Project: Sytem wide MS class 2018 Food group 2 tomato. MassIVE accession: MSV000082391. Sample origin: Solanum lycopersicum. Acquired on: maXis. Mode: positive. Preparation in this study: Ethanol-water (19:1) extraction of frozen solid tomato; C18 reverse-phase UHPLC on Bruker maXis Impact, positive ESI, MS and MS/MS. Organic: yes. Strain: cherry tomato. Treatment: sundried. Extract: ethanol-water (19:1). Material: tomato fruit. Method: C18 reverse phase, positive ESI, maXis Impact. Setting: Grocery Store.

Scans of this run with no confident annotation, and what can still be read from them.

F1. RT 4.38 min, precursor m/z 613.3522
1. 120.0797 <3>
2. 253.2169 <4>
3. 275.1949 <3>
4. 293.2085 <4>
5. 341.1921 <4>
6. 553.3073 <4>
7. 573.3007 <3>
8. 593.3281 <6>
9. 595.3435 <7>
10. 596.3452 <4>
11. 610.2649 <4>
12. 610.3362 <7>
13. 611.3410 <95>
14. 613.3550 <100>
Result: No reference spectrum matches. Ranked ion formulas (unconfirmed): C27H53N2O13+ (47% of fragment height).

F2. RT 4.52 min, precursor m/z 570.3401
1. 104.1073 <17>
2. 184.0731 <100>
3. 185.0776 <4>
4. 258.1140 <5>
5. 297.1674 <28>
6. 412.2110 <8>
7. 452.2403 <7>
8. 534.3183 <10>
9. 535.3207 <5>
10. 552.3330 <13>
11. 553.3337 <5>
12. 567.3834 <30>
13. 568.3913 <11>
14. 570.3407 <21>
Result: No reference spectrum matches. Formula: undetermined. Precursor loses 2 H2O to 534.3183. Small ions: 104.1073 C5H14NO+.

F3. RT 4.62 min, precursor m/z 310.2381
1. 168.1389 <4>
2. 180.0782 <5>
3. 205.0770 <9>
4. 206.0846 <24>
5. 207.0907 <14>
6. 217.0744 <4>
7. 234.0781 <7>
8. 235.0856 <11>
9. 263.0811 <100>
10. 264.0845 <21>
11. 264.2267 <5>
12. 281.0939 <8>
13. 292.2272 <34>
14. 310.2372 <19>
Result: Tentative composition C18H32NO3+. The call may need more than this one scan. Some main peaks are unassigned, so the spectrum may be mixed.

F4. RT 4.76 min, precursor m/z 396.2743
1. 138.1268 <5> C9H16N+
2. 168.1036 <2>
3. 264.1936 <2>
4. 282.1757 <2>
5. 282.2033 <2>
6. 292.2269 <24> C18H30NO2+
7. 293.2280 <4>
8. 308.2228 <2> C18H30NO3+ loss of C4H8O2
9. 310.2383 <19> C18H32NO3+ loss of C4H6O2
10. 311.2413 <3>
11. 368.2446 <2>
12. 378.2614 <2>
13. 394.2607 <2>
14. 396.2753 <100> C22H38NO5+ (precursor)
Result: Tentative composition C22H38NO5+.

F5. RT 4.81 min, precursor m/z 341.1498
1. 98.0596 <30> C5H8NO+
2. 115.0549 <27> C9H7+
3. 129.0688 <6>
4. 132.0464 <8>
5. 165.0714 <19>
6. 167.0720 <10>
7. 170.0974 <5>
8. 180.0807 <8> C13H10N+
9. 181.0854 <8> C10H13O3+
10. 182.0968 <72> C13H12N+
11. 183.0994 <6>
12. 210.0911 <100> C14H12NO+
13. 211.0929 <11>
14. 295.1453 <7> C18H19N2O2+ loss of CH2O2
Result: Likely formula C19H20N2O4 ([M+H]+, ion C19H21N2O4+).

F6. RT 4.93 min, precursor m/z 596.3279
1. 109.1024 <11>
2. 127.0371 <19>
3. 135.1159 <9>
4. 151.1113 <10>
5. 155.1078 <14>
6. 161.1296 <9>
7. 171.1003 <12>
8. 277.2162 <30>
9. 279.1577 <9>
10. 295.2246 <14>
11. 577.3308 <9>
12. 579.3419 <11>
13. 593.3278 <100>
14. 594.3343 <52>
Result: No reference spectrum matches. Formula: undetermined.

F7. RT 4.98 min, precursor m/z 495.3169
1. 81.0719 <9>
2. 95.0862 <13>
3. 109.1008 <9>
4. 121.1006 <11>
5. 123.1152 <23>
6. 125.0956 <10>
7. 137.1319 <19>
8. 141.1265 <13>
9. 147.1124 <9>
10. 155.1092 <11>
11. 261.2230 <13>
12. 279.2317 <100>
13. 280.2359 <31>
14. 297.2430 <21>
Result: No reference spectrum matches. Formula: undetermined. Small ions: 147.1124 C6H15N2O2+, 137.1319 C10H17+, 121.1006 C9H13+, 109.1008 C8H13+, 95.0862 C7H11+.

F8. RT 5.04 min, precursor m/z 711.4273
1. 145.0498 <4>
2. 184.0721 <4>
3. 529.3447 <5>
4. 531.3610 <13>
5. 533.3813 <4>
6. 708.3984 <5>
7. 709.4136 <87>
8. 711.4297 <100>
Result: Tentative composition C36H64NaO12+.
